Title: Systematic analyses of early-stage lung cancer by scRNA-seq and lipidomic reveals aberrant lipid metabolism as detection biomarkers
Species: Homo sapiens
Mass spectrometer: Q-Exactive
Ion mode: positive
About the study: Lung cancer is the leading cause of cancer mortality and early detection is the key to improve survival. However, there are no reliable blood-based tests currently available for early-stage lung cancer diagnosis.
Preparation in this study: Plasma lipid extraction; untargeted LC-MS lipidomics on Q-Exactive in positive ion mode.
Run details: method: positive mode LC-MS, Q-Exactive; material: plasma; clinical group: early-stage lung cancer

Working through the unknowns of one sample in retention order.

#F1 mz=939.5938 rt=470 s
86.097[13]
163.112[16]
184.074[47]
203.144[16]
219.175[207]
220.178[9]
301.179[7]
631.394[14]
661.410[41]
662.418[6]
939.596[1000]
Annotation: [M+Na]+ of C56H84O10; best candidate, uncertain: CC(C)(C)c1cc(CCC(=O)OCC(CO)(COC(=O)CCc2cc(C(C)(C)C)c(O)c(C(C)(C)C)c2)COC(=O)CCc2cc(C(C)(C)C)c(O)c(C(C)(C)C)c2)cc(C(C)(C)C)c1O. (p = 0.61).
Ranked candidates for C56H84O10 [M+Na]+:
- CC(C)(C)c1cc(CCC(=O)OCC(CO)(COC(=O)CCc2cc(C(C)(C)C)c(O)c(C(C)(C)C)c2)COC(=O)CCc2cc(C(C)(C)C)c(O)c(C(C)(C)C)c2)cc(C(C)(C)C)c1O, p=0.61
- other, p=0.39

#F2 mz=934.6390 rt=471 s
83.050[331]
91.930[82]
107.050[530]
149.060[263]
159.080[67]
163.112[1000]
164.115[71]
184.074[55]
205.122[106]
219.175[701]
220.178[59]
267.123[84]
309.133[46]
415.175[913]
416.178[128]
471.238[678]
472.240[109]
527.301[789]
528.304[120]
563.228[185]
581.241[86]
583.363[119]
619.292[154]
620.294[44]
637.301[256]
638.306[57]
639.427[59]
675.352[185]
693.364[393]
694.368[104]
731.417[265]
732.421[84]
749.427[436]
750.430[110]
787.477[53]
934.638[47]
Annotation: [M+NH4]+ of C56H84O10, probably CC(C)(C)c1cc(CCC(=O)OCC(CO)(COC(=O)CCc2cc(C(C)(C)C)c(O)c(C(C)(C)C)c2)COC(=O)CCc2cc(C(C)(C)C)c(O)c(C(C)(C)C)c2)cc(C(C)(C)C)c1O. (p = 0.75).
Ranked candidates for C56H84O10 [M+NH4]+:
- CC(C)(C)c1cc(CCC(=O)OCC(CO)(COC(=O)CCc2cc(C(C)(C)C)c(O)c(C(C)(C)C)c2)COC(=O)CCc2cc(C(C)(C)C)c(O)c(C(C)(C)C)c2)cc(C(C)(C)C)c1O, p=0.75
- other, p=0.25

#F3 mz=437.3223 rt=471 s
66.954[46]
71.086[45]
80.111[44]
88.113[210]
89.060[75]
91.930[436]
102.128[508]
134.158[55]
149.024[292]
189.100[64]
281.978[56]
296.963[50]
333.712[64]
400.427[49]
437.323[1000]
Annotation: Small ions: 102.128 C6H16N+, 89.060 C4H9O2+, 88.113 C5H14N+, 71.086 C5H11+.

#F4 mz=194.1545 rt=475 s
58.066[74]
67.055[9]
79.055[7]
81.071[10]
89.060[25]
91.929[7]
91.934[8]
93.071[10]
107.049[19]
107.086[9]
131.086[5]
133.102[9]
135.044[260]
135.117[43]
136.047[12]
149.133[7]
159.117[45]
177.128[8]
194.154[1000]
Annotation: Ion C12H20NO+, likely [M+H]+ of C12H19NO; structure open.

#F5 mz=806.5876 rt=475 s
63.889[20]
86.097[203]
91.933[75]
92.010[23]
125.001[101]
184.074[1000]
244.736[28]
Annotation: Tentatively the lipid PC 35:1;O2 (C43H84NO10P, [M+H]+). (p = 0.57)

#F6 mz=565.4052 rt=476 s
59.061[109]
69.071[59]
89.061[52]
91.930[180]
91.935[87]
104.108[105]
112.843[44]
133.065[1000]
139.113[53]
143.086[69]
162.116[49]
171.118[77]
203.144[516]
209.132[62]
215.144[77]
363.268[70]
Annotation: [M+H]+ of C40H52O2, probably Canthaxanthin (Euglenanone), CC(C=CC=C(C)C=CC1=C(C)C(=O)CCC1(C)C)=CC=CC=C(C)C=CC=C(C)C=CC1=C(C)C(=O)CCC1(C)C. Class: Prenol lipids. (p = 0.76).
Ranked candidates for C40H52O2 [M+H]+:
- Canthaxanthin (Euglenanone), CC(C=CC=C(C)C=CC1=C(C)C(=O)CCC1(C)C)=CC=CC=C(C)C=CC=C(C)C=CC1=C(C)C(=O)CCC1(C)C, p=0.76
- CC(C=CC=C(C)C=CC1=CC(=O)C(C)CC1(C)C)=CC=CC=C(C)C=CC=C(C)C=CC1=C(C)C(=O)CCC1(C)C, p=0.05
- other, p=0.19

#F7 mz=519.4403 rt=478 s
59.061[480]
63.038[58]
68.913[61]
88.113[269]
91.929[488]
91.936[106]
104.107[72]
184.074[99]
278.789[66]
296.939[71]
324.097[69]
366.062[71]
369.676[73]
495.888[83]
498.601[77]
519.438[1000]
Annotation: The ion is C31H60NaO4+. Another ion of the same compound would help confirm this. Some main peaks are unassigned, so the spectrum may be mixed.

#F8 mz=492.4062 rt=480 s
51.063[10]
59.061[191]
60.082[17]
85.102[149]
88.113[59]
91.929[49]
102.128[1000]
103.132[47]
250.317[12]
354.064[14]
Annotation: Tentative composition C30H54NO4+. (p = 0.65)

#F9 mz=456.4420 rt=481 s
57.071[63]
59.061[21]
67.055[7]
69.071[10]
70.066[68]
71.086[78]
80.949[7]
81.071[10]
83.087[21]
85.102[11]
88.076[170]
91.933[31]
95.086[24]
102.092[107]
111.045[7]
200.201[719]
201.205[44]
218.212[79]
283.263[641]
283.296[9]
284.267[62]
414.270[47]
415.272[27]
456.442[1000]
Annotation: Tentative composition C28H58NO3+. (p = 0.89)

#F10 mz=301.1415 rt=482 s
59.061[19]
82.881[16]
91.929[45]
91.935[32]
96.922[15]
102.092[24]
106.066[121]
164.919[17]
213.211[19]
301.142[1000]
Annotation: Small ions: 106.066 C7H8N+, 59.061 C2H7N2+.

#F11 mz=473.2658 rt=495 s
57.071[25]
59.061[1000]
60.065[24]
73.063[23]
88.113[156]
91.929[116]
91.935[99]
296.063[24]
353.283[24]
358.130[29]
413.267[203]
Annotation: Small ions: 88.113 C5H14N+, 59.061 C2H7N2+. Candidate ion formulas, none certain: C26H37N2O6+ (68% of fragment height).

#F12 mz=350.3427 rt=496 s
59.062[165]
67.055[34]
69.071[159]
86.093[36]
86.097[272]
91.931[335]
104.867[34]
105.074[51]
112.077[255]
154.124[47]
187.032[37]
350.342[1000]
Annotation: The ion is C23H44NO+. Class: Piperidines. (p = 0.97)

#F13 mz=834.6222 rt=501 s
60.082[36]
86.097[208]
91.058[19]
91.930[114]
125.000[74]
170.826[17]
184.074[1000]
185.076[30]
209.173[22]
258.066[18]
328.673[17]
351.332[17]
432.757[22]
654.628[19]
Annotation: Tentatively the lipid PC 37:1;O2 (C45H88NO10P, [M+H]+). (p = 0.50)

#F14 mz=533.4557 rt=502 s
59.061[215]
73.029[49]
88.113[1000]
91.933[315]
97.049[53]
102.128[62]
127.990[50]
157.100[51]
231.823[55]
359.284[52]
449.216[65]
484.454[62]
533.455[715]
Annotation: The ion is C32H62NaO4+. Another ion of the same compound would help confirm this. Some main peaks are unassigned, so the spectrum may be mixed.

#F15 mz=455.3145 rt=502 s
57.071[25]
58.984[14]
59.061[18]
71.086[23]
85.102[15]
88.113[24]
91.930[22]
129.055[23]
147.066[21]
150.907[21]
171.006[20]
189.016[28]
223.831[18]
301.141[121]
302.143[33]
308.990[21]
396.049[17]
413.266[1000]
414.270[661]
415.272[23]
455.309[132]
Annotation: Tentative composition C27H44NaO4+. (p = 0.58).
Ranked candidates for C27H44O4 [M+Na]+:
- 1-O-hexadecyl 2-O-propan-2-yl benzene-1,2-dicarboxylate, CCCCCCCCCCCCCCCCOC(=O)c1ccccc1C(=O)OC(C)C, p=0.29
- other, p=0.71
